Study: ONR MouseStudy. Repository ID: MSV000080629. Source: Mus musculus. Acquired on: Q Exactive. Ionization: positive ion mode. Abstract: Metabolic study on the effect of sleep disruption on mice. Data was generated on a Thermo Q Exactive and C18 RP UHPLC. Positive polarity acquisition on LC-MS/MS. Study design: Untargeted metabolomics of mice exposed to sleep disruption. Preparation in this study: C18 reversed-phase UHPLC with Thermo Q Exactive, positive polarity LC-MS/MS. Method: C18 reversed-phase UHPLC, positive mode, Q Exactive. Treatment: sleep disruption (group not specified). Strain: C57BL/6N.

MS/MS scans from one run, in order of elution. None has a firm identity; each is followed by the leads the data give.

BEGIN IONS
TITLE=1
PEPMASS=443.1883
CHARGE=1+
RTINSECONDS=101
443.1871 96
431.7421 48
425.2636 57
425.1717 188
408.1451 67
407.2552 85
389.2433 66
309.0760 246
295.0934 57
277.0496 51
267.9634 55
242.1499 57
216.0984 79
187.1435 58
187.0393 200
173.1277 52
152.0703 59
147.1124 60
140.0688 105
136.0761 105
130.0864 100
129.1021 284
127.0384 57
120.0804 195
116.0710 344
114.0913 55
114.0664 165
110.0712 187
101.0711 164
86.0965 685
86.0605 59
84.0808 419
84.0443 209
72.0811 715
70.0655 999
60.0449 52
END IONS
Low-mass fragments fit 147.1124 C6H15N2O2+, 136.0761 C8H10NO+, 120.0804 C8H10N+, 116.0710 C5H10NO2+, 101.0711 C4H9N2O+, 86.0965 C5H12N+, 86.0605 C4H8NO+, 84.0808 C5H10N+, 84.0443 C4H6NO+, 72.0811 C4H10N+, 70.0655 C4H8N+, 60.0449 C2H6NO+. Often a marker: 120.0804 (phenylalanine immonium), 86.0965 (leucine or isoleucine immonium), 84.0808 (lysine or pipecolate immonium); isomers are possible.

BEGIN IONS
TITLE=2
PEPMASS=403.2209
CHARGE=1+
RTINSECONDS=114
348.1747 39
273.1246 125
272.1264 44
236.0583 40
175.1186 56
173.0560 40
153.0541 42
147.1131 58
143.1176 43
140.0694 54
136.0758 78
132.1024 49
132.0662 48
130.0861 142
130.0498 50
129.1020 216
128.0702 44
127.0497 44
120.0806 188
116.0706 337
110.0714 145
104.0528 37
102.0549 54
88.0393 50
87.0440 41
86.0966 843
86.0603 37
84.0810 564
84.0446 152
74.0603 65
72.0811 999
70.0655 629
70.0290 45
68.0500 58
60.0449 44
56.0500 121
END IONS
C17H31N4O7+; most likely C17H30N4O7 as [M+H]+. No structure assigned. This scan alone may not settle the call.
Peaks:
56.0500 C3H6N+
60.0449 C2H6NO+
68.0500 C4H6N+
70.0290 C3H4NO+
70.0655 C4H8N+
72.0811 C4H10N+
74.0603 C3H8NO+
84.0446 C4H6NO+
84.0810 C5H10N+
86.0966 C5H12N+
87.0440 C4H7O2+
88.0393 C3H6NO2+
102.0549 C4H8NO2+
110.0714 C5H8N3+
116.0706 C5H10NO2+
120.0806 C8H10N+
127.0497 C5H7N2O2+
128.0702 C6H10NO2+
129.1020 C6H13N2O+
130.0498 C5H8NO3+
130.0861 C6H12NO2+
132.0662 C5H10NO3+
132.1024 C6H14NO2+
136.0758 C8H10NO+
143.1176 C7H15N2O+
147.1131 C6H15N2O2+
153.0541 C8H9O3+
175.1186 C6H15N4O2+
273.1246 C15H17N2O3+

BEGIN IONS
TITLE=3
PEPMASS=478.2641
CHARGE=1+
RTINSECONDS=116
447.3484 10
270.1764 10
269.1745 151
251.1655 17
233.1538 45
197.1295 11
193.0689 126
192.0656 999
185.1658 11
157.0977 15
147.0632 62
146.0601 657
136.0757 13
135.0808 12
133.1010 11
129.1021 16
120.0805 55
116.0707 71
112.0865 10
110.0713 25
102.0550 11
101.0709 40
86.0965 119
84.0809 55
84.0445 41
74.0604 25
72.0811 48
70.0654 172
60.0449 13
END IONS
Low-mass fragments fit 120.0805 C8H10N+, 116.0707 C5H10NO2+, 86.0965 C5H12N+, 84.0809 C5H10N+, 70.0654 C4H8N+. Often a marker: 70.0654 (proline immonium); isomers are possible.

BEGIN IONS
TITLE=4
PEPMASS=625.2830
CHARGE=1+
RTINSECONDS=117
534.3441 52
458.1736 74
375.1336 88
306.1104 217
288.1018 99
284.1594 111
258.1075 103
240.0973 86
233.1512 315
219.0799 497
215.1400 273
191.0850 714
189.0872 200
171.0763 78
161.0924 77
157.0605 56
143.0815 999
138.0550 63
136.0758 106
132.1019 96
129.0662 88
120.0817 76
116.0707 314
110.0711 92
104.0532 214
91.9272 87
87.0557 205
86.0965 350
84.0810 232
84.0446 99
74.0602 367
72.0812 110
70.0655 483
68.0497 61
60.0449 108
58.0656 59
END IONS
Low-mass fragments fit 171.0763 C7H11N2O3+, 157.0605 C6H9N2O3+, 143.0815 C6H11N2O2+, 120.0817 C8H10N+, 116.0707 C5H10NO2+, 110.0711 C5H8N3+, 87.0557 C3H7N2O+, 86.0965 C5H12N+, 84.0810 C5H10N+, 84.0446 C4H6NO+, 74.0602 C3H8NO+, 72.0812 C4H10N+, 70.0655 C4H8N+, 68.0497 C4H6N+, 60.0449 C2H6NO+, 58.0656 C3H8N+. Often a marker: 86.0965 (leucine or isoleucine immonium), 84.0810 (lysine or pipecolate immonium), 70.0655 (proline immonium); isomers are possible.

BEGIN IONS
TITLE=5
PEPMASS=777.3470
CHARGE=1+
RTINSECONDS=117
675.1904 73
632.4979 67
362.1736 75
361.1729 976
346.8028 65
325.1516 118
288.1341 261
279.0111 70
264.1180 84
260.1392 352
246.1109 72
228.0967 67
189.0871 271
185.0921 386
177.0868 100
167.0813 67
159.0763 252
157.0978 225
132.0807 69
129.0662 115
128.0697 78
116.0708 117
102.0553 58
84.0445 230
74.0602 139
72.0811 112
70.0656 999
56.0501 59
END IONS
Low-mass fragments fit 159.0763 C6H11N2O3+, 132.0807 C9H10N+, 116.0708 C5H10NO2+, 102.0553 C4H8NO2+, 84.0445 C4H6NO+, 74.0602 C3H8NO+, 72.0811 C4H10N+, 70.0656 C4H8N+, 56.0501 C3H6N+. Often a marker: 84.0445 (glutamate or glutamine fragment), 70.0656 (proline immonium); isomers are possible.

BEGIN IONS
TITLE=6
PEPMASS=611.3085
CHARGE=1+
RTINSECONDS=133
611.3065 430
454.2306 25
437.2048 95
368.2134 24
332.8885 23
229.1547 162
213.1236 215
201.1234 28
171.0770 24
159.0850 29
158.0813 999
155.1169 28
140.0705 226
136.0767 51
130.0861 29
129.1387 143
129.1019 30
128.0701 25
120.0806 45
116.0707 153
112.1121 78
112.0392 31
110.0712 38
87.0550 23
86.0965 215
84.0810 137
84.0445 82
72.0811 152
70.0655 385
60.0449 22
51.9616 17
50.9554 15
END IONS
Low-mass fragments fit 136.0767 C8H10NO+, 129.1387 C7H17N2+, 116.0707 C5H10NO2+, 112.1121 C7H14N+, 86.0965 C5H12N+, 84.0810 C5H10N+, 84.0445 C4H6NO+, 72.0811 C4H10N+, 70.0655 C4H8N+. Often a marker: 86.0965 (leucine or isoleucine immonium), 70.0655 (proline immonium); isomers are possible.

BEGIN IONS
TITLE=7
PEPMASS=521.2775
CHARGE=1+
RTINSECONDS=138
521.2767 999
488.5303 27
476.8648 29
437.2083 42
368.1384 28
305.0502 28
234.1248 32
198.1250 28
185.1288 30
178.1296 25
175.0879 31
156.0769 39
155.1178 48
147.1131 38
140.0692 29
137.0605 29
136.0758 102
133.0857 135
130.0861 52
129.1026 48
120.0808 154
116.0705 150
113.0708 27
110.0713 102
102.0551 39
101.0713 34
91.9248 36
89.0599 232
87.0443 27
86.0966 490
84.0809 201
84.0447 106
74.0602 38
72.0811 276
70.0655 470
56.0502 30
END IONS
Low-mass fragments fit 137.0605 C8H9O2+, 129.1026 C6H13N2O+, 120.0808 C8H10N+, 116.0705 C5H10NO2+, 113.0708 C5H9N2O+, 102.0551 C4H8NO2+, 101.0713 C4H9N2O+, 89.0599 C4H9O2+, 87.0443 C4H7O2+, 86.0966 C5H12N+, 84.0809 C5H10N+, 84.0447 C4H6NO+, 74.0602 C3H8NO+, 72.0811 C4H10N+, 70.0655 C4H8N+, 56.0502 C3H6N+. Often a marker: 120.0808 (phenylalanine immonium), 89.0599 (polyethylene glycol unit), 86.0966 (leucine or isoleucine immonium); isomers are possible.

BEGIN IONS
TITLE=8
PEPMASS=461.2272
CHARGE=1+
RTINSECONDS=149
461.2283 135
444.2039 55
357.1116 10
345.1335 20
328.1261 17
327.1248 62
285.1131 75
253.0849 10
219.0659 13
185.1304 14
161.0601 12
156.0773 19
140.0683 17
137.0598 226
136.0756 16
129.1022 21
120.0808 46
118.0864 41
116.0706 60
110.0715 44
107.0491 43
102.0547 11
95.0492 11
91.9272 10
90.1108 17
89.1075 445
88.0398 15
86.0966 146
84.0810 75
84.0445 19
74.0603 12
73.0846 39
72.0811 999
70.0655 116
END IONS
Ranked ion formulas (unconfirmed): C24H33N2O7+ (score 0.67, explains 91%). If C24H33N2O7+: fragments: 444.2039 C24H30NO7+, 285.1131 C17H17O4+, 137.0598 C8H9O2+, 120.0808 C8H10N+, 118.0864 C5H12NO2+, 116.0706 C5H10NO2+, 107.0491 C7H7O+, 89.1075 C4H13N2+, 86.0966 C5H12N+, 84.0810 C5H10N+, 72.0811 C4H10N+, 70.0655 C4H8N+.
